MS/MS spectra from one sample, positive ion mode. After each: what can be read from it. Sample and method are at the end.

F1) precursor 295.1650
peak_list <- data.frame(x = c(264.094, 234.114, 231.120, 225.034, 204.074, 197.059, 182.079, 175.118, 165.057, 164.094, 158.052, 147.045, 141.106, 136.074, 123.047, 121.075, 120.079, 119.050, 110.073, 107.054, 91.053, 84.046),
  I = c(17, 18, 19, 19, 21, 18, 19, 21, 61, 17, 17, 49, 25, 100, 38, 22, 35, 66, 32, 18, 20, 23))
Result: Tentative composition C15H23N2O4+. Likely class: Carboxylic acids and derivatives. tR 123 s.
Possible structures for C15H22N2O4 [M+H]+ (probability): 3-(4-hydroxyphenyl)-2-(pentylcarbamoylamino)propanoic acid, CCCCCNC(=O)NC(Cc1ccc(O)cc1)C(=O)O: 0.04 | CCC(CC)NC(=O)NC(Cc1ccc(O)cc1)C(=O)O: 0.04 | CCC(C)(C)NC(=O)NC(Cc1ccc(O)cc1)C(=O)O: 0.03 | not listed: 0.89
Peak assignments: 84.046 = C4H6NO+ | 91.053 = C7H7+ | 119.050 = C8H7O+ | 121.075 = C7H9N2+ | 136.074 = C8H10NO+ | 147.045 = C9H7O2+ | 164.094 = C6H14NO4+ | 182.079 = C9H12NO3+ | 234.114 = C13H16NO3+ (loss of C2H7NO)

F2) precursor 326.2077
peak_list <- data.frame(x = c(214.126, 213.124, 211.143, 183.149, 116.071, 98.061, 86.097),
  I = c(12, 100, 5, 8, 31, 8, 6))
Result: [M+H]+ of C16H27N3O4; a weak lead is Ile-Pro-Pro, CCC(C)C(N)C(=O)N1CCCC1C(=O)N1CCCC1C(=O)O or something close to it. Likely class: Polypeptides. tR 126 s.
Possible structures for C16H27N3O4 [M+H]+ (probability): Ile-Pro-Pro, CCC(C)C(N)C(=O)N1CCCC1C(=O)N1CCCC1C(=O)O: 0.38 | Leu-Pro-Pro, CC(C)CC(N)C(=O)N1CCCC1C(=O)N1CCCC1C(=O)O: 0.30 | not listed: 0.32
Peak assignments: 86.097 = C5H12N+ | 98.061 = C5H8NO+ | 116.071 = C5H10NO2+ | 183.149 = C10H19N2O+ | 211.143 = C11H19N2O2+ | 213.124 = C10H17N2O3+

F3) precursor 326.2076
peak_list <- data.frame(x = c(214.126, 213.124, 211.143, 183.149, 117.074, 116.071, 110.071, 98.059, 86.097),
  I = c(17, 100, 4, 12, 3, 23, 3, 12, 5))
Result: [M+H]+ of C16H27N3O4; a weak lead is Ile-Pro-Pro, CCC(C)C(N)C(=O)N1CCCC1C(=O)N1CCCC1C(=O)O or something close to it. tR 112 s.
Possible structures for C16H27N3O4 [M+H]+ (probability): Ile-Pro-Pro, CCC(C)C(N)C(=O)N1CCCC1C(=O)N1CCCC1C(=O)O: 0.38 | Leu-Pro-Pro, CC(C)CC(N)C(=O)N1CCCC1C(=O)N1CCCC1C(=O)O: 0.30 | not listed: 0.32
Peak assignments: 86.097 = C5H12N+ | 98.059 = C5H8NO+ | 116.071 = C5H10NO2+ | 183.149 = C10H19N2O+ | 211.143 = C11H19N2O2+ | 213.124 = C10H17N2O3+

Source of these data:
Source given for the study: environmental samples
Acquired on: maXis
Preparation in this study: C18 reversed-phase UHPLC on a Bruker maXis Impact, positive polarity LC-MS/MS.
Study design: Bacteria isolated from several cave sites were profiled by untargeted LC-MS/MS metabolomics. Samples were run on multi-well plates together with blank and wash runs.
Material: bacterial isolate
Setting: cave
Dataset: Cave Bacteria Metabolic Profiling
Tags: Cave Bacteria
Accession: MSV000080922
